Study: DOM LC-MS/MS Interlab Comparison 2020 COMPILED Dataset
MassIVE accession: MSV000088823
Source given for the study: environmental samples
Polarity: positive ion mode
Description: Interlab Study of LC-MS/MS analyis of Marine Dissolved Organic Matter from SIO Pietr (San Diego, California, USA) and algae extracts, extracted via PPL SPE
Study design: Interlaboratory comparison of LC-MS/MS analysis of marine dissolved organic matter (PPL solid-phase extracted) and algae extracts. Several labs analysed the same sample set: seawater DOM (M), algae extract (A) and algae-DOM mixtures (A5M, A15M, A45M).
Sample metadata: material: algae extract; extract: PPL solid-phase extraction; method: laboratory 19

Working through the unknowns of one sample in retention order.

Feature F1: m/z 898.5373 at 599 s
95.0855  5% C7H11+
121.1012  10%
135.1169  4% C10H15+
139.1118  6% C9H15O+
163.1118  7% C11H15O+
181.1223  4%
185.1172  4%
202.0777  7%
227.1278  10% C12H19O4+
245.1384  29% C12H21O5+
301.1646  46% C15H25O6+
313.2738  100% C19H37O3+
539.3943  73% C31H55O7+
540.3979  3%
Call: Likely formula C43H76O18 ([M+NH4]+, ion C43H80NO18+). Confidence 0.79.

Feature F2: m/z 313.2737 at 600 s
57.0335  15% C3H5O+
57.0699  49% C4H9+
67.0542  10% C5H7+
69.0699  23% C5H9+
71.0855  42% C5H11+
81.0699  19% C6H9+
83.0855  27% C6H11+
85.1012  24% C6H13+
95.0855  33% C7H11+
97.1011  10% C7H13+
109.1011  33% C8H13+
123.0416  9%
123.1168  16%
181.0835  20%
183.0628  10%
202.0777  15%
281.2113  11%
313.2737  100% C19H37O3+ (precursor)
Call: Likely the lipid MG 16:0 (C19H38O4, [M+H-H2O]+). Confidence 0.79.

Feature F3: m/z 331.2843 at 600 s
57.0699  70% C4H9+
69.0699  44% C5H9+
71.0855  69% C5H11+
81.0699  66% C6H9+
83.0855  60% C6H11+
85.1012  54% C6H13+
91.0542  46% C7H7+
95.0855  100% C7H11+
97.0647  62% C6H9O+
109.0647  57% C7H9O+
109.1011  85% C8H13+
113.0596  50% C6H9O2+
121.1011  52%
123.0804  45%
123.1167  42%
169.0859  74%
202.0777  57%
313.2736  61% C19H37O3+ loss of H2O
Call: Likely formula C19H38O4 ([M+H]+, ion C19H39O4+). Confidence 1.00.

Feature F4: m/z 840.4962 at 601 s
95.0855  20% C7H11+
97.0647  16% C6H9O+
99.0440  9% C5H7O2+
109.1011  7% C8H13+
111.0804  4% C7H11O+
113.0597  6% C6H9O2+
121.1012  6%
123.0417  5%
123.0804  43%
141.0910  12% C8H13O2+
151.0754  12% C9H11O2+
169.0860  8% C9H13O3+
187.0965  16% C9H15O4+
202.0777  25%
243.1227  54% C12H19O5+
313.2738  56% C19H37O3+
481.3526  100% C28H49O6+
482.3559  6%
Call: Likely formula C40H70O17 ([M+NH4]+, ion C40H74NO17+). This scan alone may not settle the call. Confidence 0.73.

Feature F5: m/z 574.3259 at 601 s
69.0699  12% C5H9+
71.0855  17% C5H11+
81.0699  18% C6H9+
83.0855  20% C6H11+
85.1011  12% C6H13+
95.0855  30% C7H11+
97.0647  21% C6H9O+
99.0440  18% C5H7O2+
109.0283  10% C6H5O2+
109.1011  23% C8H13+
113.0596  12% C6H9O2+
121.1011  11%
123.0804  16%
123.1168  14%
202.0777  25%
239.2369  39% C16H31O+
313.2738  100% C19H37O3+
331.2842  14% C19H39O4+
Call: A weak lead: SQMG 16:0, C25H48O11S, [M+NH4]+. This scan alone may not settle the call. Confidence 0.57.

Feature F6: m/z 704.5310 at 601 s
81.0699  5% C6H9+
83.0855  4%
95.0855  8% C7H11+
97.0647  5% C6H9O+
97.1011  3%
99.0440  3%
109.1011  5% C8H13+
123.0804  4%
202.0777  4%
244.2270  10% C14H30NO2+
254.2842  3%
266.2842  19% C18H36N+
284.2948  24% C18H38NO+
492.4776  9% C32H62NO2+
510.4880  100% C32H64NO3+
511.4913  4%
528.4986  28% C32H66NO4+
686.5208  4% C38H72NO9+ loss of H2O
Call: [M+H]+ of C38H73NO10; a weak lead is Alpha-Galactouronosylceramide II, CCCCCCCCCCCCCCCC(O)C(COC1OC(C(=O)O)C(O)C(O)C1O)NC(=O)C(O)CCCCCCCCCCCC or something close to it. Class: Sphingolipids. Confidence 0.68.
Chance of each structure for C38H73NO10 [M+H]+: Alpha-Galactouronosylceramide II, CCCCCCCCCCCCCCCC(O)C(COC1OC(C(=O)O)C(O)C(O)C1O)NC(=O)C(O)CCCCCCCCCCCC: 68%; other: 32%

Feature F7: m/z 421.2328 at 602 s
69.0699  27% C5H9+
81.0699  19% C6H9+
83.0856  21% C6H11+
95.0855  42% C7H11+
97.0647  34% C6H9O+
99.0440  20% C5H7O2+
107.0855  19% C8H11+
109.1011  51% C8H13+
113.0597  20% C6H9O2+
121.1011  22%
123.0804  44%
123.1168  31%
137.0961  19%
146.9818  28% C2H5NaO4P+
202.0777  54%
281.2951  19%
321.1438  28% C12H27NaO6P+
421.2331  100% C18H39NaO7P+ (precursor)
Call: Likely formula C18H39O7P ([M+Na]+, ion C18H39NaO7P+). Class: Organic phosphoric acids and derivatives. This scan alone may not settle the call. Confidence 0.86.
Chance of each structure for C18H39O7P [M+Na]+: Tri(butoxyethyl)phosphate, CCCCOCCOP(=O)(OCCOCCCC)OCCOCCCC: 10%; tris[2-(2-methylpropoxy)ethyl] phosphate, CC(C)COCCOP(=O)(OCCOCC(C)C)OCCOCC(C)C: 5%; other: 85%

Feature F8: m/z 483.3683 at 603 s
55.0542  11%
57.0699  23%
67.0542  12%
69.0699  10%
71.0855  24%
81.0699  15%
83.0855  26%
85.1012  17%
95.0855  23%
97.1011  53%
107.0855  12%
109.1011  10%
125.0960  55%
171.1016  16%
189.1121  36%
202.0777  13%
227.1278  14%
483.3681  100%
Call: Ranked ion formulas (unconfirmed): C28H51O6+ (score 0.88, explains 100%). If right, neutral C28H50O6, [M+H]+. Assuming C28H51O6+: assigned ions: 227.1278 C12H19O4+, 189.1121 C9H17O4+, 171.1016 C9H15O3+, 109.1011 C8H13+, 107.0855 C8H11+, 97.1011 C7H13+, 95.0855 C7H11+, 85.1012 C6H13+, 83.0855 C6H11+, 81.0699 C6H9+, 71.0855 C5H11+, 69.0699 C5H9+, 67.0542 C5H7+, 57.0699 C4H9+, 55.0542 C4H7+. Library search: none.

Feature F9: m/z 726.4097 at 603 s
83.0855  5% C6H11+
95.0855  5% C7H11+
97.1011  9% C7H13+
107.0855  11% C8H11+
109.1011  4% C8H13+
125.0961  14%
135.0804  10% C9H11O+
142.1227  8% C8H16NO+
152.1070  12% C9H14NO+
153.0910  11% C9H13O2+
170.1176  100% C9H16NO2+
171.1016  5% C9H15O3+
189.1122  5% C9H17O4+
202.0777  10%
227.1278  6% C12H19O4+
244.1543  31% C12H22NO4+
313.2738  51% C19H37O3+
482.3841  78% C28H52NO5+
Call: Tentative composition C34H64NO13S+. This ion alone may not settle the call. Confidence 0.70.

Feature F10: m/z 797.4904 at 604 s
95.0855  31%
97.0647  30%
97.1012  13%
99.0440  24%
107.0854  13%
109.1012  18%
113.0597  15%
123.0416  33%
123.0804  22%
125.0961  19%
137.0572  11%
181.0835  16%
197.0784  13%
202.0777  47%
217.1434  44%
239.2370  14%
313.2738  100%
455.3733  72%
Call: Low-mass fragments fit 113.0597 C6H9O2+, 109.1012 C8H13+, 107.0854 C8H11+, 99.0440 C5H7O2+, 97.1012 C7H13+, 97.0647 C6H9O+, 95.0855 C7H11+. Formula: undetermined. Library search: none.

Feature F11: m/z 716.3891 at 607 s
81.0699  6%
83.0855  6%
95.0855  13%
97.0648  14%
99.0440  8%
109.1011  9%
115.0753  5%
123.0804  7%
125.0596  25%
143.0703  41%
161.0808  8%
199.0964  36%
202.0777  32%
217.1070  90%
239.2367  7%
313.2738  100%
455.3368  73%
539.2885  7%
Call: Low-mass fragments fit 161.0808 C7H13O4+, 143.0703 C7H11O3+, 125.0596 C7H9O2+, 115.0753 C6H11O2+, 109.1011 C8H13+, 99.0440 C5H7O2+, 97.0648 C6H9O+, 95.0855 C7H11+, 83.0855 C6H11+, 81.0699 C6H9+. Formula: undetermined. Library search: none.

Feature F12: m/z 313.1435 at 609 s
55.0542  16% C4H7+
57.0335  23% C3H5O+
57.0699  100% C4H9+
67.0542  20% C5H7+
69.0699  43% C5H9+
71.0855  95% C5H11+
81.0699  43% C6H9+
83.0855  53% C6H11+
85.1012  59% C6H13+
91.0542  59% C7H7+
95.0855  73% C7H11+
97.1011  29% C7H13+
109.1011  61% C8H13+
123.1168  23%
133.1011  19% C10H13+
149.0233  20% C8H5O3+
181.0834  18%
202.0777  32%
Call: Likely formula C19H20O4 ([M+H]+, ion C19H21O4+). Confidence 0.72.

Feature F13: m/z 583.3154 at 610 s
69.0699  22% C5H9+
81.0699  25% C6H9+
83.0855  24% C6H11+
95.0855  33% C7H11+
97.0648  12% C6H9O+
97.1012  22% C7H13+
107.0855  11% C8H11+
109.1011  23% C8H13+
121.1012  32%
123.1168  12%
135.1168  30% C10H15+
149.1325  17% C11H17+
202.0777  25%
247.2420  58% C18H31+
265.2526  100% C18H33O+
283.2632  11% C18H35O2+
339.2895  83% C21H39O3+
357.2998  12% C21H41O4+
Call: A weak lead: SQMG 18:1, C27H50O11S, [M+H]+. Confidence 0.56.

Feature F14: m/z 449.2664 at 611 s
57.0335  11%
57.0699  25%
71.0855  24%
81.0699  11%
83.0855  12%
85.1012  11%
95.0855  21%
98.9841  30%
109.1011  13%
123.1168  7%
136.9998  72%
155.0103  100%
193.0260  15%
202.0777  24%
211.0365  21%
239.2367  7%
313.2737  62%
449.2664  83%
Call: Low-mass fragments fit 109.1011 C8H13+, 95.0855 C7H11+, 85.1012 C6H13+, 83.0855 C6H11+, 81.0699 C6H9+, 71.0855 C5H11+, 57.0699 C4H9+, 57.0335 C3H5O+. Ranked ion formulas (unconfirmed): C22H42O7P+ (score 0.33, explains 100%). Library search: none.

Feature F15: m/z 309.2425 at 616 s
59.0492  25% C3H7O+
69.0699  35% C5H9+
71.0855  25% C5H11+
81.0699  38% C6H9+
83.0855  37% C6H11+
93.0699  33% C7H9+
95.0855  54% C7H11+
99.0804  26% C6H11O+
107.0855  30% C8H11+
109.1011  82% C8H13+
121.1012  37%
123.0804  55%
123.1168  34%
135.1168  25% C10H15+
137.0961  25%
151.1117  25% C10H15O+
277.2162  100% C18H29O2+ loss of CH4O
309.2425  60% C19H33O3+ (precursor)
Call: Likely formula C19H32O3 ([M+H]+, ion C19H33O3+). Confidence 0.75.

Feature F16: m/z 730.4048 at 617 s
81.0699  6% C6H9+
83.0855  27% C6H11+
85.1012  7% C6H13+
95.0855  9% C7H11+
109.1011  5% C8H13+
111.0804  16% C7H11O+
139.0753  7% C8H11O2+
157.0859  37% C8H13O3+
175.0965  22% C8H15O4+
202.0777  13%
213.1121  98% C11H17O4+
231.1227  92% C11H19O5+
239.2369  7% C16H31O+
313.2738  100% C19H37O3+
439.1268  8%
469.3524  85% C27H49O6+
539.2881  7% C25H47O10S+
677.3566  6% C33H57O12S+ loss of 2 H2O + NH3
Call: A weak lead: SQDG 24:1;O2, C33H60O14S, [M+NH4]+. Confidence 0.90.

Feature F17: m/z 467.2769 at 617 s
57.0699  16% C4H9+
67.0542  5% C5H7+
69.0699  8% C5H9+
71.0855  17% C5H11+
81.0699  10% C6H9+
83.0855  10% C6H11+
85.1012  10% C6H13+
95.0855  17% C7H11+
97.0648  5% C6H9O+
97.1012  6% C7H13+
98.9841  10% H4O4P+
109.1011  16% C8H13+
123.0804  6%
123.1168  6%
155.0104  45% C3H8O5P+
202.0777  17%
313.2738  100% C19H37O3+
449.2667  11% C22H42O7P+ loss of H2O
Call: Tentative composition C22H44O8P+. Confidence 0.68.

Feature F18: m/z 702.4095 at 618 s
81.0698  8% C6H9+
83.0855  28% C6H11+
85.1012  5% C6H13+
95.0854  15% C7H11+
97.0647  10% C6H9O+
99.0440  5% C5H7O2+
109.1011  10% C8H13+
111.0803  15% C7H11O+
123.0803  6%
123.1167  6%
129.0909  23% C7H13O2+
202.0777  19%
203.1277  33% C10H19O4+
239.2369  13% C16H31O+
313.2737  100% C19H37O3+
441.3574  69% C26H49O5+
539.2883  6% C25H47O10S+
702.4113  17% C32H64NO13S+ (precursor)
Call: A weak lead: SQDG 23:0;O, C32H60O13S, [M+NH4]+. Confidence 0.51.

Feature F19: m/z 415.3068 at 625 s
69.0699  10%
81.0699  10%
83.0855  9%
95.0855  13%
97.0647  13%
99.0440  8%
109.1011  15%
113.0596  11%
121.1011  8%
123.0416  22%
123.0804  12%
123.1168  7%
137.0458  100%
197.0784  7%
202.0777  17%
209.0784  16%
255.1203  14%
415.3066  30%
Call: Low-mass fragments fit 137.0458 C5H5N4O+, 113.0596 C6H9O2+, 109.1011 C8H13+, 99.0440 C5H7O2+, 97.0647 C6H9O+, 95.0855 C7H11+, 83.0855 C6H11+, 81.0699 C6H9+, 69.0699 C5H9+. Formula: undetermined. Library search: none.

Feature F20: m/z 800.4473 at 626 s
95.0855  8% C7H11+
109.1011  5% C8H13+
111.1168  3%
121.1011  12%
135.1168  5% C10H15+
139.1118  9% C9H15O+
163.1118  10% C11H15O+
181.1223  7% C11H17O2+
191.1067  4% C12H15O2+
202.0777  8%
227.1278  14% C12H19O4+
239.2370  4%
245.1384  36% C12H21O5+
283.1541  6% C15H23O5+
301.1646  52% C15H25O6+
313.2738  100% C19H37O3+
539.2888  6% C25H47O10S+
539.3943  65% C31H55O7+
Call: A weak lead: SQDG 28:2;O3, C37H66O15S, [M+NH4]+. Confidence 0.75.

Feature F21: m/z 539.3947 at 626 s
69.0699  36% C5H9+
71.0855  36% C5H11+
81.0699  45% C6H9+
83.0855  36% C6H11+
95.0855  74% C7H11+
97.0648  54% C6H9O+
99.0440  36% C5H7O2+
109.1011  58% C8H13+
111.0440  40% C6H7O2+
113.0597  33% C6H9O2+
121.1011  53%
123.0416  43%
123.0804  54%
135.1168  31% C10H15+
163.1118  43% C11H15O+
181.1223  38% C11H17O2+
202.0777  39%
539.3943  100% C31H55O7+ (precursor)
Call: Tentative composition C31H55O7+.

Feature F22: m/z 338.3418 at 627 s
57.0699  34% C4H9+
69.0699  49% C5H9+
71.0855  29% C5H11+
81.0699  30% C6H9+
83.0855  60% C6H11+
95.0855  39% C7H11+
97.0648  21% C6H9O+
97.1012  53% C7H13+
100.0757  20% C5H10NO+
109.1011  32% C8H13+
111.1168  27% C8H15+
121.1011  23%
135.1168  26% C10H15+
149.1325  21% C11H17+
202.0777  28%
303.3047  26% C22H39+ loss of H2O + NH3
321.3152  32% C22H41O+ loss of NH3
338.3418  100% C22H44NO+ (precursor)
Call: Likely formula C22H43NO ([M+H]+, ion C22H44NO+). Class: Fatty Acyls. Confidence 0.94.

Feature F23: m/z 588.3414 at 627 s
69.0699  15% C5H9+
71.0855  18% C5H11+
81.0699  20% C6H9+
83.0855  21% C6H11+
85.1012  13% C6H13+
95.0855  35% C7H11+
97.0647  22% C6H9O+
97.1011  15% C7H13+
99.0440  15% C5H7O2+
109.1011  34% C8H13+
113.0596  12% C6H9O2+
121.1011  10%
123.0804  19%
123.1168  20%
202.0777  40%
253.2525  35% C17H33O+
327.2894  100% C20H39O3+
345.2998  17% C20H41O4+
Call: A weak lead: SQMG 17:0, C26H50O11S, [M+NH4]+. This scan alone may not settle the call. Confidence 0.77.

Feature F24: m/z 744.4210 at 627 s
81.0699  5% C6H9+
83.0855  7% C6H11+
95.0855  6% C7H11+
97.1011  18% C7H13+
107.0855  5% C8H11+
109.1011  6% C8H13+
125.0960  26%
171.1015  26% C9H15O3+
189.1121  26% C9H17O4+
202.0777  13%
227.1277  100% C12H19O4+
239.2370  7% C16H31O+
245.1383  82% C12H21O5+
313.2737  89% C19H37O3+
453.1427  5%
483.3680  74% C28H51O6+
539.2884  7% C25H47O10S+
691.3724  5% C34H59O12S+ loss of 2 H2O + NH3
Call: A weak lead: SQDG 25:1;O2, C34H62O14S, [M+NH4]+. Confidence 0.90.

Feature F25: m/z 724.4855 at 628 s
95.0854  12% C7H11+
97.0647  17% C6H9O+
99.0440  8% C5H7O2+
109.1011  18% C8H13+
113.0597  8% C6H9O2+
123.0804  10%
133.1011  26% C10H13+
151.1117  22% C10H15O+
161.0961  10% C11H13O+
179.1067  18% C11H15O2+
202.0777  41%
215.1277  19% C11H19O4+
253.1434  19% C14H21O4+
271.1540  42% C14H23O5+
289.1646  47% C14H25O6+
313.2738  100% C19H37O3+
509.3839  9%
527.3943  95% C30H55O7+
Call: A weak lead: MGDG 27:1;O3, C36H66O13, [M+NH4]+. Confidence 0.87.
